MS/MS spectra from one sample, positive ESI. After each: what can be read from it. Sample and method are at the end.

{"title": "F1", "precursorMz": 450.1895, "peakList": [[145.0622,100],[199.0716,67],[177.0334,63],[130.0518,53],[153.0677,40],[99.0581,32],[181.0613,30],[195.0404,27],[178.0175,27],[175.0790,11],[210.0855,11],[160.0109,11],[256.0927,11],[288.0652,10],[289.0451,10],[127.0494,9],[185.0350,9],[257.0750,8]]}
Ion C18H32N3O8S+, likely [M+H]+ of C18H31N3O8S; structure open. Class: Carboxylic acids and derivatives. (p = 0.98). It comes off at 2.8 min.
Peaks: 130.0518: C8H6N2+•; 160.0109: C4H4N2O5+•; 175.0790: C8H15O2S+; 178.0175: C5H8NO4S+; 181.0613: C8H9N2O3+; 195.0404: C8H7N2O4+; 199.0716: C8H11N2O4+; 256.0927: C10H14N3O5+; 288.0652: C10H14N3O5S+

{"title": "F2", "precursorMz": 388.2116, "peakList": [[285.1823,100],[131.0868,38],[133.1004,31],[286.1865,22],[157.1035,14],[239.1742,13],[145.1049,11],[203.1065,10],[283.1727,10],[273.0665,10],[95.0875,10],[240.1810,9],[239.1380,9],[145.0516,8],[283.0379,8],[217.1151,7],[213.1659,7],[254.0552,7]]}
Tentative composition C22H30NO5+. This scan alone may not settle the call. It comes off at 4.6 min.

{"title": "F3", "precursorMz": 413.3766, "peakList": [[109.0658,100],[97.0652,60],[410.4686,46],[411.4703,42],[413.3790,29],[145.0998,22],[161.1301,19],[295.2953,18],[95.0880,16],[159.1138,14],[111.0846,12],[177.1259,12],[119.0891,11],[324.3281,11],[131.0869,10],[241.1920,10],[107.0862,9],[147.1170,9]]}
Composition C29H49O+; not identified further. It comes off at 9.8 min.

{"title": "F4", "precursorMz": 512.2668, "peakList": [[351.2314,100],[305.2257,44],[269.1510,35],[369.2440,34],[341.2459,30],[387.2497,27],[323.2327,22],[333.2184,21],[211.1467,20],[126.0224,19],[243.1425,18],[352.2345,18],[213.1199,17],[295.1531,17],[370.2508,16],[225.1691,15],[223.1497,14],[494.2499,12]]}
Ion C26H42NO7S+, likely [M+H]+ of C26H41NO7S; structure open. Class: Steroids and steroid derivatives. (p = 0.74). It comes off at 3.8 min.
Candidates for C26H41NO7S [M+H]+, with the chance of each: CC(CCC(=O)NCCS(=O)(=O)O)C1CCC2C3C(=O)CC4CC(O)CCC4(C)C3CC(=O)C12C (in silico) (0.13); something else (0.87)
Peaks: 126.0224: C2H8NO3S+; 223.1497: C17H19+; 243.1425: C13H23O2S+; 295.1531: C16H23O5+; 305.2257: C23H29+; 351.2314: C24H31O2+; 369.2440: C24H33O3+; 370.2508: C24H34O3+•

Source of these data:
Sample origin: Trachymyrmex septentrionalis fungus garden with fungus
Instrument: maXis
Method: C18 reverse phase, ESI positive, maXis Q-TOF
Strain: JKS1884
Extract: dichloromethane-methanol 2:1
Material: fungus garden
Title: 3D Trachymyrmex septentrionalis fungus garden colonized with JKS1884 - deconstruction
